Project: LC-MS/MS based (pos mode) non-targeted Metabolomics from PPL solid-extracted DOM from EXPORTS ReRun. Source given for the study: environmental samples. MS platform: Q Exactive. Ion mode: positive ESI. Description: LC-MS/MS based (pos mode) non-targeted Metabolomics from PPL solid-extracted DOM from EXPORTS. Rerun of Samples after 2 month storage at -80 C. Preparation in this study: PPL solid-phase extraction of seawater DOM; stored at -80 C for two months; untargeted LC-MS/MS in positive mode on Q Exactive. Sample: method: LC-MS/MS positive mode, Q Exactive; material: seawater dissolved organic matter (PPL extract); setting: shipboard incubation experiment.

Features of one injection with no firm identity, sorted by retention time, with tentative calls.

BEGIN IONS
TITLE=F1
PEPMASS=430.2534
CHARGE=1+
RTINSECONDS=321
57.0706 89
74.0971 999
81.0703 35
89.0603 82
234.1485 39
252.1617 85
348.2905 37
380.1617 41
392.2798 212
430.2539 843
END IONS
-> Low-mass fragments fit 89.0603 C4H9O2+, 74.0971 C4H12N+.

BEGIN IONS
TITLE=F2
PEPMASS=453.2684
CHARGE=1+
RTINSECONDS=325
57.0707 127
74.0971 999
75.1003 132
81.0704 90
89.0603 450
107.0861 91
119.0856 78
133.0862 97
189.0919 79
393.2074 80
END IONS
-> Low-mass fragments fit 133.0862 C6H13O3+, 119.0856 C9H11+, 107.0861 C8H11+, 89.0603 C4H9O2+, 81.0704 C6H9+, 74.0971 C4H12N+. Commonly read as 89.0603 (polyethylene glycol unit), though other structures fit.

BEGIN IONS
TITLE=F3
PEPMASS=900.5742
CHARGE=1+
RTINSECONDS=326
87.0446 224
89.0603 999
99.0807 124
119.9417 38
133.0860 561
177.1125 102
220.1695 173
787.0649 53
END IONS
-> Tentative composition C40H86NO20+. Estimated probability 0.51.
Peak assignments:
- 87.0446 C4H7O2+
- 89.0603 C4H9O2+
- 99.0807 C6H11O+
- 133.0860 C6H13O3+
- 177.1125 C8H17O4+
- 220.1695 C14H22NO+

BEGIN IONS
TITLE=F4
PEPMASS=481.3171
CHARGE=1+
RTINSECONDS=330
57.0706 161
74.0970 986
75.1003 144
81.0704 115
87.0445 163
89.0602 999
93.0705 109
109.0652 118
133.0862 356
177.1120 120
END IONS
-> Low-mass fragments fit 133.0862 C6H13O3+, 109.0652 C7H9O+, 93.0705 C7H9+, 89.0602 C4H9O2+, 87.0445 C4H7O2+, 81.0704 C6H9+, 74.0970 C4H12N+. Commonly read as 133.0862 (polyethylene glycol unit), 89.0602 (polyethylene glycol unit), though other structures fit.

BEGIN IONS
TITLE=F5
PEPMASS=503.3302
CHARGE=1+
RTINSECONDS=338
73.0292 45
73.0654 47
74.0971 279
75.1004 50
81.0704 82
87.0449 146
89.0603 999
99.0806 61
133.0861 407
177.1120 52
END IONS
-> Low-mass fragments fit 133.0861 C6H13O3+, 99.0806 C6H11O+, 89.0603 C4H9O2+, 81.0704 C6H9+, 74.0971 C4H12N+. Commonly read as 133.0861 (polyethylene glycol unit), 89.0603 (polyethylene glycol unit), though other structures fit.

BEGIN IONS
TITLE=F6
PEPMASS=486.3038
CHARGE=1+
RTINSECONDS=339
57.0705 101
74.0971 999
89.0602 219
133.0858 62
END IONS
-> Ranked ion formulas (unconfirmed): C23H45NNaO8+, score 0.40; C29H44NO3S+, score 0.31. Low-mass fragments fit 89.0602 C4H9O2+, 74.0971 C4H12N+, 57.0705 C4H9+. Commonly read as 89.0602 (polyethylene glycol unit), though other structures fit.

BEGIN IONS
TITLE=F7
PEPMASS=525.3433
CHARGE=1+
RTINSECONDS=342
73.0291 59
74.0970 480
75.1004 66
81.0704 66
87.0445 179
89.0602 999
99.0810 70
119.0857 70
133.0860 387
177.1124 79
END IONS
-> Low-mass fragments fit 133.0860 C6H13O3+, 119.0857 C9H11+, 99.0810 C6H11O+, 89.0602 C4H9O2+, 87.0445 C4H7O2+, 81.0704 C6H9+, 74.0970 C4H12N+, 73.0291 C3H5O2+. Commonly read as 133.0860 (polyethylene glycol unit), 89.0602 (polyethylene glycol unit), though other structures fit.

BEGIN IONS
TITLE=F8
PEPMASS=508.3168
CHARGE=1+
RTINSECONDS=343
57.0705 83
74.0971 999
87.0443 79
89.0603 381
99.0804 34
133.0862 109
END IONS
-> Low-mass fragments fit 133.0862 C6H13O3+, 89.0603 C4H9O2+, 87.0443 C4H7O2+, 74.0971 C4H12N+, 57.0705 C4H9+. Commonly read as 89.0603 (polyethylene glycol unit), though other structures fit.

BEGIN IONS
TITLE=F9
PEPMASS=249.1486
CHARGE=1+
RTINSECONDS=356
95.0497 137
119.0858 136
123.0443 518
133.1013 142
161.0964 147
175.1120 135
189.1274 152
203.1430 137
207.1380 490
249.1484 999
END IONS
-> Ion C15H21O3+, likely [M+H]+ of C15H20O3; structure open. Estimated probability 0.85.
Peak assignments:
- 95.0497 C6H7O+
- 119.0858 C9H11+
- 123.0443 C7H7O2+
- 133.1013 C10H13+
- 161.0964 C11H13O+ (loss of C4H8O2)
- 175.1120 C12H15O+ (loss of C3H6O2)
- 189.1274 C13H17O+ (loss of C2H4O2)
- 203.1430 C14H19O+ (loss of CH2O2)
- 207.1380 C13H19O2+ (loss of C2H2O)
- 249.1484 precursor

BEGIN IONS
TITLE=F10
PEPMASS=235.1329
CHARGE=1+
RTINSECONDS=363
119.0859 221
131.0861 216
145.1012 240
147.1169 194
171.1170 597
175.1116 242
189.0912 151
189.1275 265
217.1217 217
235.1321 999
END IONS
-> Mass differences fit CH2O2 to 189.1275, C2H6O to 189.0912, C2H4O2 to 175.1116, CH2O2 + H2O to 171.1170. Low-mass fragments fit 171.1170 C13H15+, 147.1169 C11H15+, 145.1012 C11H13+, 131.0861 C10H11+, 119.0859 C9H11+.

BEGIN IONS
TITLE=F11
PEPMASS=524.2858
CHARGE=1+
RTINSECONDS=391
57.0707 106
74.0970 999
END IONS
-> Ranked ion formulas (unconfirmed): C27H42NO9+, score 0.54. Low-mass fragments fit 74.0970 C4H12N+.

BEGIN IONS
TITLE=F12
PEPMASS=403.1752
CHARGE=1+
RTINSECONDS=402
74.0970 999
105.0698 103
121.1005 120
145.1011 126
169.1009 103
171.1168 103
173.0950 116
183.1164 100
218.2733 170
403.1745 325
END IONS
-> Tentative composition C22H27O7+. Some main peaks are unassigned, so the spectrum may be mixed.

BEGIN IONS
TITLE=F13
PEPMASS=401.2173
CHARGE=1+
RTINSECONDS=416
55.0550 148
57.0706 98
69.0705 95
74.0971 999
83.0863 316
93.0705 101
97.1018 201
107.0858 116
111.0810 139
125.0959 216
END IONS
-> Low-mass fragments fit 111.0810 C7H11O+, 107.0858 C8H11+, 97.1018 C7H13+, 93.0705 C7H9+, 74.0971 C4H12N+, 69.0705 C5H9+.

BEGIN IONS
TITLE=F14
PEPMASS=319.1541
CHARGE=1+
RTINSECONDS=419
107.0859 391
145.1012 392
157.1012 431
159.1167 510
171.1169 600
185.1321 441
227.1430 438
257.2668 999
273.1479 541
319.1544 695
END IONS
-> Ion C18H23O5+, likely [M+H]+ of C18H22O5; structure open. Estimated probability 0.83.
Peak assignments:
- 107.0859 C8H11+
- 145.1012 C11H13+
- 157.1012 C12H13+
- 159.1167 C12H15+
- 171.1169 C13H15+
- 185.1321 C14H17+
- 227.1430 C16H19O+ (loss of C2H4O4)
- 319.1544 precursor

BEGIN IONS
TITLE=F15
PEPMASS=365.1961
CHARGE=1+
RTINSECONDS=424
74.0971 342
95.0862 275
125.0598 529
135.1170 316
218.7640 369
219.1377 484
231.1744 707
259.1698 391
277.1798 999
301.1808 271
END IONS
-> Ion C20H29O6+, likely [M+H]+ of C20H28O6; structure open. Estimated probability 0.86.
Peak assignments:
- 95.0862 C7H11+
- 125.0598 C7H9O2+
- 135.1170 C10H15+
- 219.1377 C14H19O2+
- 231.1744 C16H23O+
- 259.1698 C17H23O2+
- 277.1798 C17H25O3+ (loss of C3H4O3)
- 301.1808 C19H25O3+ (loss of CH2O2 + H2O)

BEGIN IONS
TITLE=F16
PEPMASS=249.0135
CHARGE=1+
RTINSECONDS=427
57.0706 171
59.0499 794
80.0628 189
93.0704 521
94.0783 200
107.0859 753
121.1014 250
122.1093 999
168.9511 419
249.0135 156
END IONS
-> Not annotated.

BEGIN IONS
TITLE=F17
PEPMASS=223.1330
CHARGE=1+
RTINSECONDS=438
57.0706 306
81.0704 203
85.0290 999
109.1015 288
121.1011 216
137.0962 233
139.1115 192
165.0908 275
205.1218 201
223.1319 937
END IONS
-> Low-mass fragments fit 137.0962 C9H13O+, 109.1015 C8H13+, 85.0290 C4H5O2+, 81.0704 C6H9+.

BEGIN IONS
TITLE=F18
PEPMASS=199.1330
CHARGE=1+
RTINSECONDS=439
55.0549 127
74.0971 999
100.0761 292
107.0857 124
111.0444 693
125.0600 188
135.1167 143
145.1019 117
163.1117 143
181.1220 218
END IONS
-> Ion C11H19O3+, likely [M+H]+ of C11H18O3; structure open. Estimated probability 0.93.
Peak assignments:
- 55.0549 C4H7+
- 107.0857 C8H11+ (loss of C3H8O3)
- 111.0444 C6H7O2+ (loss of C5H12O)
- 125.0600 C7H9O2+ (loss of C4H10O)
- 135.1167 C10H15+ (loss of CH2O2 + H2O)
- 145.1019 C11H13+ (loss of 3 H2O)
- 163.1117 C11H15O+ (loss of 2 H2O)
- 181.1220 C11H17O2+ (loss of H2O)

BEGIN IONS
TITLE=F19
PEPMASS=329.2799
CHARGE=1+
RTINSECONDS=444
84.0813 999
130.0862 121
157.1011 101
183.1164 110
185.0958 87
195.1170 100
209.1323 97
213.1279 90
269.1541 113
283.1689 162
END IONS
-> Ion C18H37N2O3+, likely [M+H]+ of C18H36N2O3; structure open. Class: Carboxylic acids and derivatives. Estimated probability 0.75.
Chance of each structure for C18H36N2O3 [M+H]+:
- Lauroyl Lysine, CCCCCCCCCCCC(=O)NCCCCC(N)C(=O)O (0.08)
- Lys-C12:0, CCCCCCCCCCCC(=O)NC(CCCCN)C(=O)O (0.05)
- not listed (0.87)
Peak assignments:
- 84.0813 C5H10N+
- 130.0862 C6H12NO2+
- 157.1011 C12H13+

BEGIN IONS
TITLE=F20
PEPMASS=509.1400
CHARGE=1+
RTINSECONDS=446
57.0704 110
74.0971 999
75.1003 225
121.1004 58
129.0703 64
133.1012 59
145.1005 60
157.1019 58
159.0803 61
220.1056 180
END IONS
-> Low-mass fragments fit 157.1019 C12H13+, 133.1012 C10H13+, 129.0703 C10H9+, 74.0971 C4H12N+, 57.0704 C4H9+.

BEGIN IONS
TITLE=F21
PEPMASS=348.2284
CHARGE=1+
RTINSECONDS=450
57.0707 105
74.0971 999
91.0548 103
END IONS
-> Ranked ion formulas (unconfirmed): C19H30N3O3+, score 0.89. The first would be C19H29N3O3 as [M+H]+. Assuming C19H30N3O3+: peaks explained: 91.0548 C7H7+, 74.0971 C4H12N+, 57.0707 C4H9+.

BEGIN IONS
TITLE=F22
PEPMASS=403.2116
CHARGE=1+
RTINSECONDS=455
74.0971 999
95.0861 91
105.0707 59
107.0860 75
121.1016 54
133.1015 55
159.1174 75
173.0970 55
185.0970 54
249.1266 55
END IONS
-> Low-mass fragments fit 159.1174 C12H15+, 133.1015 C10H13+, 121.1016 C9H13+, 107.0860 C8H11+, 95.0861 C7H11+, 74.0971 C4H12N+.

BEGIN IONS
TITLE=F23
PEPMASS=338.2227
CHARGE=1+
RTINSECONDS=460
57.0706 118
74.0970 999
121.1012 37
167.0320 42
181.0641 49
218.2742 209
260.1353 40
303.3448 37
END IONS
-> Tentative composition C21H28N3O+. Estimated probability 0.66.
Peak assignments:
- 57.0706 C4H9+
- 74.0970 C4H12N+

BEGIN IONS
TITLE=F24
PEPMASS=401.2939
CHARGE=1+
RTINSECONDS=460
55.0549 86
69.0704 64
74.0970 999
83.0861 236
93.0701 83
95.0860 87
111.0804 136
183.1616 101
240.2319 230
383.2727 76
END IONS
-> Low-mass fragments fit 111.0804 C7H11O+, 95.0860 C7H11+, 93.0701 C7H9+, 83.0861 C6H11+, 74.0970 C4H12N+, 69.0704 C5H9+.

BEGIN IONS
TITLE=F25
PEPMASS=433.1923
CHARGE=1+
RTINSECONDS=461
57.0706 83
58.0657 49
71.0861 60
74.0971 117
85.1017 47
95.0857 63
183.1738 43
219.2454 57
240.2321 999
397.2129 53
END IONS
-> Low-mass fragments fit 95.0857 C7H11+, 74.0971 C4H12N+, 71.0861 C5H11+.

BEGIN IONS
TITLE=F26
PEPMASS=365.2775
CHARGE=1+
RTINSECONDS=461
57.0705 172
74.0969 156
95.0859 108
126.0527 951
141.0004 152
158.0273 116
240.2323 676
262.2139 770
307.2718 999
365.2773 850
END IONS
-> Tentative composition C19H38N2NaO3+. Class: Carboxylic acids and derivatives. Estimated probability 0.90.
Peak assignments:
- 57.0705 C4H9+
- 74.0969 C4H12N+
- 95.0859 C7H11+
- 126.0527 C4H9NNaO2+
- 240.2323 C15H30NO+
- 365.2773 precursor

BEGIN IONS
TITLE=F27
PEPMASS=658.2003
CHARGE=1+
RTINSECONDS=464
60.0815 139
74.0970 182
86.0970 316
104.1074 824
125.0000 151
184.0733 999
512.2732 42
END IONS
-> Ranked ion formulas (unconfirmed): C23H43NNaO15P2+, score 0.16. Low-mass fragments fit 104.1074 C5H14NO+, 86.0970 C5H12N+, 74.0970 C4H12N+. Commonly read as 104.1074 (choline), though other structures fit.

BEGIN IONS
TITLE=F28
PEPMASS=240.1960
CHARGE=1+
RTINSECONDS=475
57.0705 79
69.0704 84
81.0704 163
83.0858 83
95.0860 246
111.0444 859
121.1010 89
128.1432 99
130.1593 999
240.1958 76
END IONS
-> Ion C14H26NO2+, likely [M+H]+ of C14H25NO2; structure open. Estimated probability 0.88.
Chance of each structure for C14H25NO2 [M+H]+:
- [5-[(octylamino)methyl]furan-2-yl]methanol, CCCCCCCCNCc1ccc(CO)o1 (0.45)
- [5-[(dibutylamino)methyl]furan-2-yl]methanol, CCCCN(CCCC)Cc1ccc(CO)o1 (0.24)
- [5-[[bis(2-methylpropyl)amino]methyl]furan-2-yl]methanol, CC(C)CN(Cc1ccc(CO)o1)CC(C)C (0.04)
- not listed (0.27)
Peak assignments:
- 57.0705 C4H9+
- 69.0704 C5H9+
- 81.0704 C6H9+
- 83.0858 C6H11+
- 95.0860 C7H11+
- 111.0444 C6H7O2+
- 121.1010 C9H13+
- 128.1432 C8H18N+
- 130.1593 C8H20N+
- 240.1958 precursor

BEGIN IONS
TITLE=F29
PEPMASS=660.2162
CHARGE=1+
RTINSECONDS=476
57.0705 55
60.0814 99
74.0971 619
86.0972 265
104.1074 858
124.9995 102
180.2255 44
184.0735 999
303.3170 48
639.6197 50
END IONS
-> Ranked ion formulas (unconfirmed): C32H35N3NaO11+, score 0.17. Low-mass fragments fit 104.1074 C5H14NO+, 86.0972 C5H12N+, 74.0971 C4H12N+, 60.0814 C3H10N+, 57.0705 C4H9+. Commonly read as 104.1074 (choline), though other structures fit.

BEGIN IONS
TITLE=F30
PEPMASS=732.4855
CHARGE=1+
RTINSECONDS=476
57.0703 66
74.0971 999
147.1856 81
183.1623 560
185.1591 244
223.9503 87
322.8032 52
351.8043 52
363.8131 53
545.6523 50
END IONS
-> Low-mass fragments fit 74.0971 C4H12N+, 57.0703 C4H9+.

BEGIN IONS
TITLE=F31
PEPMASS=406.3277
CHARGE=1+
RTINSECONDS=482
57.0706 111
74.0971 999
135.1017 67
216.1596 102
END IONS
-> Ranked ion formulas (unconfirmed): C20H44N3O5+, score 0.79. Assuming C20H44N3O5+: fragments: 216.1596 C11H22NO3+, 135.1017 C6H15O3+, 74.0971 C4H12N+, 57.0706 C4H9+.

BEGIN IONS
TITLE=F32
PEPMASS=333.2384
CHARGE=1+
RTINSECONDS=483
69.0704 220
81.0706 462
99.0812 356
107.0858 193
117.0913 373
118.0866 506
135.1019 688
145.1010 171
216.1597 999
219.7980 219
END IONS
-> Ion C16H33N2O5+, likely [M+H]+ of C16H32N2O5; structure open. Class: Carboxylic acids and derivatives. Estimated probability 0.86.
Peak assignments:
- 69.0704 C5H9+
- 81.0706 C6H9+
- 99.0812 C6H11O+
- 107.0858 C8H11+
- 117.0913 C6H13O2+
- 118.0866 C5H12NO2+
- 135.1019 C6H15O3+
- 145.1010 C11H13+
- 216.1597 C11H22NO3+

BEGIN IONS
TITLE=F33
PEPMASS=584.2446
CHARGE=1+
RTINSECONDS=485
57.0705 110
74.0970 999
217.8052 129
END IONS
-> Ranked ion formulas (unconfirmed): C38H34NO5+, score 0.13. Low-mass fragments fit 74.0970 C4H12N+, 57.0705 C4H9+.

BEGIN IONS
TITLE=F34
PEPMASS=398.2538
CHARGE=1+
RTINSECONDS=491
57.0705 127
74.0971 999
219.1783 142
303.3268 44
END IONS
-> Tentative composition C21H36NO6+. This scan alone may not settle the call. Estimated probability 0.86.
Peak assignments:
- 57.0705 C4H9+
- 74.0971 C4H12N+
